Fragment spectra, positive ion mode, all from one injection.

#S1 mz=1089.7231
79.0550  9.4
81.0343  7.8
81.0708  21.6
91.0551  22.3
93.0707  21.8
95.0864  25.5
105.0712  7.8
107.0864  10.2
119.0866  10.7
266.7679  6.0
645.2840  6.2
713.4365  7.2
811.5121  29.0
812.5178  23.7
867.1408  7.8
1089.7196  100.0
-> Small ions: 107.0864 C8H11+, 95.0864 C7H11+, 93.0707 C7H9+, 81.0343 C5H5O+, 79.0550 C6H7+. Retention 6.9 min.

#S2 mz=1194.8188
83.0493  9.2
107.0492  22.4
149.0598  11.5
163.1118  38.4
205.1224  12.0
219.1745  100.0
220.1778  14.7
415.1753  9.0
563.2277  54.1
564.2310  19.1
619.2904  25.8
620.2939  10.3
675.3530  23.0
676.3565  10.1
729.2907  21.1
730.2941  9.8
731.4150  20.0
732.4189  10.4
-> Likely Antioxidant 1010, CC(C)(C)c1cc(CCC(=O)OCC(COC(=O)CCc2cc(C(C)(C)C)c(O)c(C(C)(C)C)c2)(COC(=O)CCc2cc(C(C)(C)C)c(O)c(C(C)(C)C)c2)COC(=O)CCc2cc(C(C)(C)C)c(O)c(C(C)(C)C)c2)cc(C(C)(C)C)c1O (C73H108O12, [M+NH4]+). Retention 6.8 min.
Fragment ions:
  83.0493: C5H7O+
  107.0492: C7H7O+ hydroxybenzyl
  149.0598: C9H9O2+
  163.1118: C11H15O+
  205.1224: C13H17O2+
  219.1745: C15H23O+ (piece *Cc1cc(C(C)(C)C)c(O)c(C(C)(C)C)c1)
  415.1753: C23H27O7+
  675.3530: C40H51O9+
  729.2907: C41H45O12+
  731.4150: C44H59O9+
Ranked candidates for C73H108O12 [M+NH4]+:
  Antioxidant 1010, CC(C)(C)c1cc(CCC(=O)OCC(COC(=O)CCc2cc(C(C)(C)C)c(O)c(C(C)(C)C)c2)(COC(=O)CCc2cc(C(C)(C)C)c(O)c(C(C)(C)C)c2)COC(=O)CCc2cc(C(C)(C)C)c(O)c(C(C)(C)C)c2)cc(C(C)(C)C)c1O 0.84
  something else 0.16

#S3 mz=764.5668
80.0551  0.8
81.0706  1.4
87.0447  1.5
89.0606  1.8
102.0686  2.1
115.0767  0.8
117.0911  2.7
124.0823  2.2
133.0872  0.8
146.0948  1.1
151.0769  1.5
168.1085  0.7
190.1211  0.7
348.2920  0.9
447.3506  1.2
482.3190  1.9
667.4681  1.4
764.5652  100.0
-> Ion formula probably C42H79NNaO9+. This scan alone may not settle the call. Retention 6.8 min.

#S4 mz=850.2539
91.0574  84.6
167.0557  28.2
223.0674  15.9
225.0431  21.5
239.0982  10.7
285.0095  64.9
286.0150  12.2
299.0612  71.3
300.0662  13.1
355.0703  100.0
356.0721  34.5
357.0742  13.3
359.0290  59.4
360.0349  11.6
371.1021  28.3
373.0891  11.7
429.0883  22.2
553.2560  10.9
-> Reads as siloxane background ion. Retention 6.7 min.

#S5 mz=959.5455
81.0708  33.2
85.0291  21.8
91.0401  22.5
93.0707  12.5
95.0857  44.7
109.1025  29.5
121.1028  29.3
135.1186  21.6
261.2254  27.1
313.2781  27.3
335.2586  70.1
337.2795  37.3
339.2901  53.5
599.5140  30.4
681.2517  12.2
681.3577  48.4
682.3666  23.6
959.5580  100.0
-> Small ions: 95.0857 C7H11+, 93.0707 C7H9+, 85.0291 C4H5O2+. Retention 6.7 min.

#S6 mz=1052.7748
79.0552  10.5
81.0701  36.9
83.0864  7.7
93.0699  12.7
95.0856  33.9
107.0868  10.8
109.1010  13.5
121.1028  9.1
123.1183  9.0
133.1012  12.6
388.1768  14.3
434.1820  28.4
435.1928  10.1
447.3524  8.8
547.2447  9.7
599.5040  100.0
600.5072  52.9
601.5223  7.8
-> Small ions: 133.1012 C10H13+, 109.1010 C8H13+, 95.0856 C7H11+, 93.0699 C7H9+, 83.0864 C6H11+, 81.0701 C6H9+. Retention 6.9 min.

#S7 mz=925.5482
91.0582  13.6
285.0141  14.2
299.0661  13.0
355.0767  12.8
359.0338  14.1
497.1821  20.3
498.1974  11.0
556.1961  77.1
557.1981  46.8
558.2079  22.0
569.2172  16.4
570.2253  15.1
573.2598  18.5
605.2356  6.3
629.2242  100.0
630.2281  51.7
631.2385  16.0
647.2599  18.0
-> Ion formula probably C55H74N4NaO7+. This ion alone may not settle the call. Retention 6.9 min.
Fragment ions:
  299.0661: C15H11N2O5+
  498.1974: C36H24N3+
  558.2079: C28H31N4NaO7+•
  569.2172: C33H30N4NaO4+
  605.2356: C33H34N4NaO6+
  629.2242: C36H34N2NaO7+
  631.2385: C36H36N2NaO7+

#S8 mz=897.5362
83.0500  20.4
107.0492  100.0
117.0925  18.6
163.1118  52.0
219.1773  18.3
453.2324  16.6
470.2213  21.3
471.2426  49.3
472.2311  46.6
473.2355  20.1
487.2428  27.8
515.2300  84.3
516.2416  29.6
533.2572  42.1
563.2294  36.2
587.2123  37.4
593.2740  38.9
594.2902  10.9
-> Small ions: 163.1118 C11H15O+, 107.0492 C7H7O+, 83.0500 C5H7O+. Retention 6.8 min.

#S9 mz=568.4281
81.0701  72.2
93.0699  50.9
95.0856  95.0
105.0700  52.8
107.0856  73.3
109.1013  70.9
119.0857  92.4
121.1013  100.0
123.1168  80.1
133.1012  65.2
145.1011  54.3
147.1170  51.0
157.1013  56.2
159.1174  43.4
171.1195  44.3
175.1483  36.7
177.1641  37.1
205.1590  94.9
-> Small ions: 159.1174 C12H15+, 157.1013 C12H13+, 147.1170 C11H15+, 145.1011 C11H13+, 133.1012 C10H13+, 123.1168 C9H15+, 119.0857 C9H11+, 109.1013 C8H13+, 107.0856 C8H11+, 105.0700 C8H9+, 95.0856 C7H11+, 93.0699 C7H9+, 81.0701 C6H9+. Candidate ion formulas, none certain: C36H59NO2P+ (score 0.14, explains 96%). Retention 6.9 min.

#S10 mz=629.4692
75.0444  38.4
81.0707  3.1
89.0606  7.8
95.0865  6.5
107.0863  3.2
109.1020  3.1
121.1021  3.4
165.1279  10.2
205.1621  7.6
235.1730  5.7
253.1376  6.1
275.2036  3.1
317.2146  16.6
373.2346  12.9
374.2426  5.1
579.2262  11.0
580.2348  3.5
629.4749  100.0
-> Small ions: 165.1279 C11H17O+, 109.1020 C8H13+, 107.0863 C8H11+, 81.0707 C6H9+, 75.0444 C3H7O2+. Retention 6.8 min.

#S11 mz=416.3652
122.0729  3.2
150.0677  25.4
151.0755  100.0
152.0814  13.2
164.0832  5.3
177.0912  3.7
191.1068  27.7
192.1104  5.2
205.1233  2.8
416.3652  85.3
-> Candidate ion formulas, none certain: C24H51NO2P+ (score 0.41, explains 83%). Retention 6.9 min.

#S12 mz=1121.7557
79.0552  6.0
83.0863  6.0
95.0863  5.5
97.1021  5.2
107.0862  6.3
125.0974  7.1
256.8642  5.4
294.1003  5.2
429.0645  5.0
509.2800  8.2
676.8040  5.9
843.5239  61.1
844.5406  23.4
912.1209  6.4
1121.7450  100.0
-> Small ions: 107.0862 C8H11+, 95.0863 C7H11+, 83.0863 C6H11+. Retention 6.8 min.

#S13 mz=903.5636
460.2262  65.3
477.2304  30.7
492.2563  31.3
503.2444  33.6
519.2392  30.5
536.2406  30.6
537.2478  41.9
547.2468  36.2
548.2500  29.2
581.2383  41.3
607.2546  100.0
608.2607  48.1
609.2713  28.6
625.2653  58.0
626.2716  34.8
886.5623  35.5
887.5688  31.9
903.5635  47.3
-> Likely formula C55H74N4O7 ([M+H]+, ion C55H75N4O7+). Class: Tetrapyrroles and derivatives. This scan alone may not settle the call. Retention 7.0 min.
Fragment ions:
  460.2262: C32H30NO2+
  536.2406: C29H34N3O7+
  548.2500: C31H36N2O7+•
  581.2383: C33H33N4O6+
  607.2546: C35H35N4O6+
  609.2713: C35H37N4O6+
  625.2653: C35H37N4O7+
  626.2716: C35H38N4O7+•
  886.5623: C55H74N4O6+•
  903.5635: C55H75N4O7+ precursor
Ranked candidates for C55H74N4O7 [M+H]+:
  C=Cc1c(C)c2cc3nc(c4c5nc(cc6[nH]c(cc1[nH]2)c(C)c6CC)C(C)=C5C(=O)OC4(O)C(=O)OC)C(CCC(=O)OCC=C(C)CCCC(C)CCCC(C)CCCC(C)C)C3C 0.09
  CCC1=C(C)C2=NC1=CC1=C(C)C3=C(O)C(O)(C(=O)OC)C(=C4NC(=CC5=NC(=C2)C(C(C)=O)=C5C)C(C)C4CCC(=O)OCC=C(C)CCCC(C)CCCC(C)CCCC(C)C)C3=N1 0.05
  something else 0.86

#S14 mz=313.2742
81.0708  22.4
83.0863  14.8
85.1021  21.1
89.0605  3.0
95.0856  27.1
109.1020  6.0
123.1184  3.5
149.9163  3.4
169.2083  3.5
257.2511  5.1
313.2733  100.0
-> Tentatively the lipid MG 16:0 (C19H38O4, [M+H-H2O]+). This scan alone may not settle the call. Retention 6.8 min.
Fragment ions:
  81.0708: C6H9+
  83.0863: C6H11+
  85.1021: C6H13+
  95.0856: C7H11+
  109.1020: C8H13+
  313.2733: C19H37O3+ precursor

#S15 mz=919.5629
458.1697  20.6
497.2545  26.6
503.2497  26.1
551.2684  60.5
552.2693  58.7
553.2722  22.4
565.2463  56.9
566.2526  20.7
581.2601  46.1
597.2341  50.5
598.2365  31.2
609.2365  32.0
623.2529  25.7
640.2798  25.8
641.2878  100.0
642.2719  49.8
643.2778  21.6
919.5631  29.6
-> Ion formula probably C55H75N4O8+. This ion alone may not settle the call. Retention 6.7 min.
Fragment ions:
  458.1697: C26H24N3O5+
  551.2684: C35H37NO5+•
  552.2693: C30H38N3O7+
  565.2463: C33H33N4O5+
  581.2601: C30H37N4O8+
  597.2341: C33H33N4O7+
  609.2365: C34H33N4O7+
  623.2529: C35H35N4O7+
  640.2798: C37H40N2O8+•
  641.2878: C37H41N2O8+
  642.2719: C35H38N4O8+•
  919.5631: C55H75N4O8+ precursor

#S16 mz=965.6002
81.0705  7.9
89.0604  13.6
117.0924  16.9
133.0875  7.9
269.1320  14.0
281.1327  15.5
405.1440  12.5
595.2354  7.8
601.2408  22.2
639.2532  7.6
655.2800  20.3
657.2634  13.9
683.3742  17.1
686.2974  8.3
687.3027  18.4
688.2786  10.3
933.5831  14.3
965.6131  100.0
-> Small ions: 89.0604 C4H9O2+, 81.0705 C6H9+. Commonly read as 89.0604 (polyethylene glycol unit), though other structures fit. Retention 6.8 min.

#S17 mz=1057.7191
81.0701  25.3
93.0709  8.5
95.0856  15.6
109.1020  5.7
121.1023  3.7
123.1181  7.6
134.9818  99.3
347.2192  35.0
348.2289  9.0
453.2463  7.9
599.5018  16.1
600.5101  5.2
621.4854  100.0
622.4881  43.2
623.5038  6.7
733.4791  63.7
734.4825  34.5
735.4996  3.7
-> Small ions: 109.1020 C8H13+, 95.0856 C7H11+, 81.0701 C6H9+. Retention 6.9 min.

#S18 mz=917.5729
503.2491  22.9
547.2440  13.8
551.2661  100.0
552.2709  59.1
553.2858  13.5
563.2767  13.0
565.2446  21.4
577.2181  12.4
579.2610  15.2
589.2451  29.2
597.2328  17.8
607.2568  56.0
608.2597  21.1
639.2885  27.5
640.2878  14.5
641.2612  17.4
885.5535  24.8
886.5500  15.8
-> Unknown. Retention 6.8 min.

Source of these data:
Source: Zea mays
Acquired on: Q-Exactive
Preparation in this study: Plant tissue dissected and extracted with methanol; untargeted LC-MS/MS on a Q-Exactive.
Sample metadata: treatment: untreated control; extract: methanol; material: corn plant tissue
Study: Corn-Bacillus Interaction V
